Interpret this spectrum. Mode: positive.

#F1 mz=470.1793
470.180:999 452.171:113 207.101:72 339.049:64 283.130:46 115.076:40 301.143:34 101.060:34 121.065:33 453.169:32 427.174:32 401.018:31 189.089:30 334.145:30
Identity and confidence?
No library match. No formula scored well. Neutral losses: H2O to 452.171. Small ions: 121.065 C8H9O+, 115.076 C6H11O2+, 101.060 C5H9O2+. Retention 5.2 min.

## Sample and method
Sample origin: Fusarium fujikuroi
Acquired on: Q Exactive
Treatment: conditioned medium of R. solanacearum ΔrmyA mutant (no ralsolamycin)
Material: culture extract
Medium: low-nitrogen ICI medium (6 mM NH4NO3)
Title: Fusarium
